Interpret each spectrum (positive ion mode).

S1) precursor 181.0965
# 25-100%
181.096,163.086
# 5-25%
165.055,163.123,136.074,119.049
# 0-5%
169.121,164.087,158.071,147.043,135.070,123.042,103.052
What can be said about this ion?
Composition C9H13N2O2+; not identified further. A better scan would help confirm this. RT 31 s.
Annotated peaks: 119.049 C8H7O+ (CH6N2O lost) | 163.086 C9H11N2O+ (H2O lost) | 181.096 precursor

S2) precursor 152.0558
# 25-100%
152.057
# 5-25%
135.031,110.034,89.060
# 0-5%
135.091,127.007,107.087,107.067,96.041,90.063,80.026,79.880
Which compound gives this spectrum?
Composition C5H6N5O+; not identified further. RT 33 s.

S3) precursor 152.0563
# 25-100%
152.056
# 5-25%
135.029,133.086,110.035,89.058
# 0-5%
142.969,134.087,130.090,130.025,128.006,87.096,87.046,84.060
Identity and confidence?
Composition C5H6N5O+; not identified further. RT 34 s.

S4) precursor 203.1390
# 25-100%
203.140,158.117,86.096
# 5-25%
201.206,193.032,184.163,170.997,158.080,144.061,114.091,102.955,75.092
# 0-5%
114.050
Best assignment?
Likely formula C9H18N2O3 ([M+H]+, ion C9H19N2O3+). Likely class: Carboxylic acids and derivatives. A better scan would help confirm this. RT 34 s.
Annotated peaks: 75.092 C3H11N2+ | 86.096 C5H12N+ | 114.091 C6H12NO+ (C3H7NO2 lost) | 158.080 C7H12NO3+ (C2H7N lost) | 158.117 C8H16NO2+ (CH3NO lost) | 203.140 precursor

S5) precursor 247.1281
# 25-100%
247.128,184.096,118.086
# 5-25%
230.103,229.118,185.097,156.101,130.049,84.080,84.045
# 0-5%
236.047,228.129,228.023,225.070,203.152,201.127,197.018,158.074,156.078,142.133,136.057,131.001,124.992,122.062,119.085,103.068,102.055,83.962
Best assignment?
Tentatively gamma-glutamylvaline, CC(C)C(NC(=O)CCC(N)C(=O)O)C(=O)O (C10H18N2O5, [M+H]+). Likely class: Carboxylic acids and derivatives. RT 35 s.
Structure candidates for C10H18N2O5 [M+H]+, most likely first: gamma-glutamylvaline, CC(C)C(NC(=O)CCC(N)C(=O)O)C(=O)O: 0.70 | 2-amino-5-[[(1S)-1-carboxybutyl]amino]-5-oxopentanoic acid, CCCC(NC(=O)CCC(N)C(=O)O)C(=O)O: 0.08 | something else: 0.22
Annotated peaks: 84.045 C4H6NO+ | 84.080 C5H10N+ | 102.055 C4H8NO2+ | 118.086 C5H12NO2+ | 119.085 C9H11+ | 130.049 C5H8NO3+ | 156.101 C8H14NO2+ (C2H5NO3 lost) | 184.096 C9H14NO3+ (CH5NO2 lost) | 229.118 C10H17N2O4+ (H2O lost) | 247.128 precursor

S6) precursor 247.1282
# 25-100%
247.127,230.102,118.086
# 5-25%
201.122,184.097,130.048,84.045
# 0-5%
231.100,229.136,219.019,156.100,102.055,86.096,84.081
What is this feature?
[M+H]+ of C10H18N2O5, probably gamma-glutamylvaline, CC(C)C(NC(=O)CCC(N)C(=O)O)C(=O)O. Likely class: Carboxylic acids and derivatives. RT 36 s.
Structure candidates for C10H18N2O5 [M+H]+, most likely first: gamma-glutamylvaline, CC(C)C(NC(=O)CCC(N)C(=O)O)C(=O)O: 0.70 | 2-amino-5-[[(1S)-1-carboxybutyl]amino]-5-oxopentanoic acid, CCCC(NC(=O)CCC(N)C(=O)O)C(=O)O: 0.08 | something else: 0.22
Annotated peaks: 84.045 C4H6NO+ | 118.086 C5H12NO2+ (piece *NC(C(=O)O)C(C)C) | 184.097 C9H14NO3+ (CH5NO2 lost) | 201.122 C9H17N2O3+ (CH2O2 lost) | 230.102 C10H16NO5+ (NH3 lost) | 247.127 precursor

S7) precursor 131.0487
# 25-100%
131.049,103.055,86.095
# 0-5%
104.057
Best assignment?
Neutral losses: CO to 103.055. Small ions: 103.055 C8H7+. RT 39 s.

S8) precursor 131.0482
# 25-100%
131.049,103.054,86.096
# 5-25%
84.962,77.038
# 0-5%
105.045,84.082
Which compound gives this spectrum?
Neutral losses: CO to 103.054. Small ions: 103.054 C8H7+, 77.038 C6H5+. RT 40 s.

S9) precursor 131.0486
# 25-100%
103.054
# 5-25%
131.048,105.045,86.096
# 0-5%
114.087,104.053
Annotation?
Neutral losses: CO to 103.054. Small ions: 103.054 C8H7+. RT 41 s.

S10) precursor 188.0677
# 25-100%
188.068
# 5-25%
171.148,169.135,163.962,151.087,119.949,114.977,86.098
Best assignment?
Ion formula probably C9H11NNaO2+. This ion alone may not settle the call. RT 41 s.

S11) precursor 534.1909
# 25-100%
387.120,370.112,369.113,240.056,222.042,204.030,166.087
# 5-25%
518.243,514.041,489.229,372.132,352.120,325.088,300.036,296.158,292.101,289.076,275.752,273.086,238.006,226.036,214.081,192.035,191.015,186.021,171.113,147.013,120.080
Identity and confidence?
Small ions: 120.080 C8H10N+. RT 42 s.

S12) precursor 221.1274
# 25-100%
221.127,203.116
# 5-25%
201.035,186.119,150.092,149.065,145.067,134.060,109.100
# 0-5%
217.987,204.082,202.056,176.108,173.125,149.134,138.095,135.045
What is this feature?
Ion formula probably C12H17N2O2+. A better scan would help confirm this. RT 46 s.

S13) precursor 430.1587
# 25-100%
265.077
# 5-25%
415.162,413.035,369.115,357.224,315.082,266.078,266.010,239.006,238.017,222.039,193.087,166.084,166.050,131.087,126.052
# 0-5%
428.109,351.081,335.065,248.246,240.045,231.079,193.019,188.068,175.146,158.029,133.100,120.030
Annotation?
Ion formula probably C19H25N3NaO7+. This ion alone may not settle the call. Much of the strong signal is not assigned to this ion. RT 47 s.

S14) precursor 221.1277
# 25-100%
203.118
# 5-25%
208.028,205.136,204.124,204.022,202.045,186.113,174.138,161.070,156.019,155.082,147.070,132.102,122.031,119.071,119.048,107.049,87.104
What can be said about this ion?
Tentative formulas, best first: C12H17N2O2+ (46% of fragment height). Top candidate: [M+H]+ of C12H16N2O2. If C12H17N2O2+: peaks explained: 203.118 C12H15N2O+, 161.070 C9H9N2O+, 132.102 C6H14NO2+, 119.048 C8H7O+, 107.049 C7H7O+. RT 47 s.

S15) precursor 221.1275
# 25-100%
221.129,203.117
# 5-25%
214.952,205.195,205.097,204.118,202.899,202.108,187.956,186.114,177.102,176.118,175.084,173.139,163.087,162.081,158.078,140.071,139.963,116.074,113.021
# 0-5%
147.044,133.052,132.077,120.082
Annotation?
Ion formula probably C12H17N2O2+. RT 48 s.

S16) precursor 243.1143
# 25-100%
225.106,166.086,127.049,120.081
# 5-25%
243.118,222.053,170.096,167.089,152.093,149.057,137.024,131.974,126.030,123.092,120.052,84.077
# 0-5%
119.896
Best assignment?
Small ions: 170.096 C12H12N+, 127.049 C5H7N2O2+, 120.081 C8H10N+. RT 48 s.

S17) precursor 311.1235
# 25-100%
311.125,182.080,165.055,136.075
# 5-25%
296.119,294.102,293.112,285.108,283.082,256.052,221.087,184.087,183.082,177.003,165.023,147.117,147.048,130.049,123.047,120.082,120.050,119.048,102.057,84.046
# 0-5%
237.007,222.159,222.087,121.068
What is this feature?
Neutral losses: H2O to 293.112, C5H7NO3 to 182.080. Tentative formulas, best first: C14H19N2O6+ (51% of fragment height). Top candidate: [M+H]+ of C14H18N2O6. If C14H19N2O6+: fragment formulas: 293.112 C14H17N2O5+, 285.108 C12H17N2O6+, 182.080 C9H12NO3+, 165.055 C9H9O3+, 147.117 C11H15+, 136.075 C8H10NO+, 130.049 C5H8NO3+, 119.048 C8H7O+. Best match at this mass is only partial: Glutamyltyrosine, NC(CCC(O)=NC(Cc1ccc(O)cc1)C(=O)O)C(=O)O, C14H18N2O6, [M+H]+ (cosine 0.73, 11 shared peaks). RT 48 s.

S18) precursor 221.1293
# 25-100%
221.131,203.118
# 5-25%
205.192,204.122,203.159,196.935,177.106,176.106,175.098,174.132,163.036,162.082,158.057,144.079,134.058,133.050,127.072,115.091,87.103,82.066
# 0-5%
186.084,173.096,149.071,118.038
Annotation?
Neutral losses: H2O to 203.118. Tentative formulas, best first: C12H17N2O2+ (30% of fragment height). Top candidate: [M+H]+ of C12H16N2O2. If C12H17N2O2+: fragment formulas: 203.118 C12H15N2O+, 176.106 C11H14NO+, 149.071 C8H9N2O+. RT 49 s.

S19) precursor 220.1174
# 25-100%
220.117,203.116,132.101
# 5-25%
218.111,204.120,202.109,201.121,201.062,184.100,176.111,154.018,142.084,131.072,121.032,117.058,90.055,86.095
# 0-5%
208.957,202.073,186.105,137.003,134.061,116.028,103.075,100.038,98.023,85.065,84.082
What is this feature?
Tentatively pantothenic acid, CC(C)(CO)C(O)C(=O)NCCC(=O)O (C9H17NO5, [M+H]+). RT 53 s.
Structure candidates for C9H17NO5 [M+H]+, most likely first: pantothenic acid, CC(C)(CO)C(O)C(=O)NCCC(=O)O: 0.56 | something else: 0.44
Annotated peaks: 85.065 C5H9O+ | 90.055 C3H8NO2+ | 98.023 C4H4NO2+ | 103.075 C5H11O2+ | 131.072 C9H9N+• | 132.101 C6H14NO2+ (C3H4O3 lost) | 220.117 precursor

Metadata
Organism or sample type: Homo sapiens
Mass spectrometer: maXis
Study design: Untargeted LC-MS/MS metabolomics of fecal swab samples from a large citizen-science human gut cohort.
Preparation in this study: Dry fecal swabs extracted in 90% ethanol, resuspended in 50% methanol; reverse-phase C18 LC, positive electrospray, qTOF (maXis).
Clinical group: unhealthy (not otherwise specified)
Extract: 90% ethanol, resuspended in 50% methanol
Material: feces
Dataset: AmericanGut3K dataset
Accession: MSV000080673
